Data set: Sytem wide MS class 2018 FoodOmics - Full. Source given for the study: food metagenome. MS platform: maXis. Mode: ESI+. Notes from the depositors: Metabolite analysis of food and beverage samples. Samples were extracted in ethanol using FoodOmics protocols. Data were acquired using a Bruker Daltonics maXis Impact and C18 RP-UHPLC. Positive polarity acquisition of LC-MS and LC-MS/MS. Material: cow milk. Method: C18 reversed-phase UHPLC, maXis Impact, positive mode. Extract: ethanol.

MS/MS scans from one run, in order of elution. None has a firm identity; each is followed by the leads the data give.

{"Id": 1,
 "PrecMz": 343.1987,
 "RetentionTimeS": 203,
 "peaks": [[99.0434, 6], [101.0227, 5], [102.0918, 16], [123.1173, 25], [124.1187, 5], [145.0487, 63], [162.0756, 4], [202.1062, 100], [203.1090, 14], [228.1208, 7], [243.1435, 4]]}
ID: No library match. No confident formula. Low-mass fragments fit 123.1173 C9H15+, 102.0918 C5H12NO+, 101.0227 C4H5O3+.

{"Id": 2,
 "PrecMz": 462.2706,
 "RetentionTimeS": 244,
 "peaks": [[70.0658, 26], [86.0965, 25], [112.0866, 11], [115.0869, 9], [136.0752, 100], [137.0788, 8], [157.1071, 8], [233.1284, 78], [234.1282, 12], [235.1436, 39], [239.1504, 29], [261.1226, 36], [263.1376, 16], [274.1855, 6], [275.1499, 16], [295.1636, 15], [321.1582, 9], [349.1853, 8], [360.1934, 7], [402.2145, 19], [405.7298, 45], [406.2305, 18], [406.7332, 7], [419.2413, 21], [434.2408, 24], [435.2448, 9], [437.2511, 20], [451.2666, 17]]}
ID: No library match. No confident formula. Low-mass fragments fit 115.0869 C5H11N2O+, 112.0866 C5H10N3+, 86.0965 C5H12N+. Often a marker: 86.0965 (leucine or isoleucine immonium); isomers are possible.

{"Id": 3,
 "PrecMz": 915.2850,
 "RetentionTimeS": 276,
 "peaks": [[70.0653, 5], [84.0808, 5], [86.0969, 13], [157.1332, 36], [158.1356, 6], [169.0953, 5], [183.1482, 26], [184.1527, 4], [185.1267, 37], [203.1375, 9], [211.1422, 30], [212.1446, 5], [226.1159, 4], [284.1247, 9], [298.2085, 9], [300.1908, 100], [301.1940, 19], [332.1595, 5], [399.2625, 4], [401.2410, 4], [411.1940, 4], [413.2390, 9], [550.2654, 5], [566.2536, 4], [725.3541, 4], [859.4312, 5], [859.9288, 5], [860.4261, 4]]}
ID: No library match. No confident formula. Low-mass fragments fit 157.1332 C8H17N2O+, 86.0969 C5H12N+, 84.0808 C5H10N+, 70.0653 C4H8N+.

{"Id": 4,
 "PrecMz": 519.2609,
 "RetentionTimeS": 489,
 "peaks": [[307.1082, 7, "C13H20N2NaO3S+"], [308.1093, 3], [363.1702, 10], [419.2392, 3], [519.2614, 100, "precursor"]]}
ID: Likely formula C24H40N4O5S ([M+Na]+, ion C24H40N4NaO5S+). This ion alone may not settle the call. Confidence 0.73.

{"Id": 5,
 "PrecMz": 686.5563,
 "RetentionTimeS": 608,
 "peaks": [[238.2516, 6, "C16H32N+"], [250.2528, 100, "C17H32N+"], [251.2565, 15], [264.2735, 8], [265.2748, 5], [268.2623, 12, "C17H34NO+"], [506.4914, 16, "C33H64NO2+"], [507.5016, 5], [668.5458, 7, "C39H74NO7+ (loss of H2O)"]]}
ID: Tentatively the lipid HexCer 33:1;O2 (C39H75NO8, [M+H]+). Confidence 0.56.

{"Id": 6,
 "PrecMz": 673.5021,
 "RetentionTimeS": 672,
 "peaks": [[109.1021, 3], [184.0732, 3, "C9H12O4+•"], [265.1750, 3], [293.1990, 2], [319.2245, 17], [320.2274, 6], [355.2830, 8, "C21H39O4+"], [356.2845, 2], [391.2459, 2], [423.3132, 2], [445.2934, 7, "C25H42NaO5+"], [446.2947, 2], [447.3065, 2, "C25H44NaO5+"], [549.4128, 20], [550.4185, 4], [563.4705, 2], [585.4545, 9], [586.4504, 5], [587.4634, 3], [671.4910, 4], [673.5015, 100, "precursor"]]}
ID: Best ion formula, uncertain: C39H70NaO7+.

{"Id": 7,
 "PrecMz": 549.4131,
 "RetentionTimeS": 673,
 "peaks": [[95.0853, 2, "C7H11+"], [109.1007, 1, "C8H13+"], [123.1186, 1], [127.1111, 4, "C8H15O+"], [128.1147, 1], [155.1406, 4], [211.2067, 2], [239.2368, 1, "C16H31O+"], [271.1898, 10, "C15H27O4+"], [272.1918, 2], [293.1704, 5, "C15H26NaO4+"], [294.1748, 1], [299.2228, 10], [300.2231, 3], [321.2018, 5, "C17H30NaO4+"], [322.2075, 1], [327.2528, 2, "C19H35O4+"], [355.2828, 6], [377.2686, 3], [383.3162, 4, "C23H43O4+"], [384.3211, 1], [405.2950, 3, "C23H42NaO4+"], [406.2992, 1], [439.3784, 19, "C27H51O4+"], [440.3810, 7], [461.3629, 7, "C29H49O4+ (loss of C2H9NaO2)"], [462.3666, 2], [549.4128, 100, "precursor"]]}
ID: Best ion formula, uncertain: C31H58NaO6+.

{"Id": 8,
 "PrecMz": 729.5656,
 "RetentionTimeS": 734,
 "peaks": [[319.2267, 10, "C20H31O3+"], [321.2395, 11, "C18H34NaO3+"], [322.2408, 2], [323.2502, 1], [409.3346, 3], [410.3382, 1], [411.3394, 2], [433.3279, 1], [445.2943, 1], [447.3017, 3], [449.3244, 1], [473.3206, 1, "C27H46NaO5+"], [474.3224, 1], [605.4749, 6], [606.4706, 2], [613.4779, 1, "C37H66NaO5+"], [641.5125, 5], [642.5121, 2], [643.5242, 2, "C39H72NaO5+ (loss of C4H6O2)"], [644.5459, 1], [663.5148, 1], [685.4352, 3], [686.4370, 2], [727.5495, 3], [727.6217, 1], [729.5643, 100, "precursor"]]}
ID: Best ion formula, uncertain: C43H78NaO7+.

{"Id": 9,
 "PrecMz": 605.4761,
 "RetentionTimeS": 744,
 "peaks": [[71.0518, 1], [85.1006, 1, "C6H13+"], [95.0848, 2, "C7H11+"], [109.1019, 1], [155.1419, 2, "C10H19O+"], [183.1734, 1, "C12H23O+"], [211.2049, 2, "C14H27O+"], [299.2228, 4], [321.1998, 2], [327.2533, 9, "C19H35O4+"], [328.2546, 2], [349.2367, 3], [350.2406, 1], [355.2852, 8, "C21H39O4+"], [356.2888, 4], [377.2648, 4, "C21H38NaO4+"], [378.2697, 2], [383.3150, 7, "C23H43O4+"], [384.3217, 1], [405.2971, 3, "C23H42NaO4+"], [411.3481, 2], [434.3383, 1], [495.4406, 12, "C31H59O4+"], [496.4446, 6], [497.4510, 1], [517.4245, 7, "C33H57O4+ (loss of C2H9NaO2)"], [518.4252, 2], [605.4763, 100, "precursor"]]}
ID: Best ion formula, uncertain: C35H66NaO6+.

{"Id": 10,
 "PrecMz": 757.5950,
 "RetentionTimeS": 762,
 "peaks": [[293.2066, 3, "C16H30NaO3+"], [321.2383, 15, "C18H34NaO3+"], [322.2461, 5], [437.3616, 5, "C27H49O4+"], [475.3456, 4], [476.3378, 2], [618.5186, 5], [619.4887, 4], [620.4954, 3], [641.5186, 4], [642.5161, 3, "C39H71NaO5+•"], [755.5823, 13], [757.5939, 100, "precursor"]]}
ID: Best ion formula, uncertain: C45H82NaO7+.

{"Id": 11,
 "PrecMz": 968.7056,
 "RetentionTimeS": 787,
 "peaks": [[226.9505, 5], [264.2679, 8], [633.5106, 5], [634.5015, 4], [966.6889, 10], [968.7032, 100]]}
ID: Best ion formula, uncertain: C54H98NO13+.
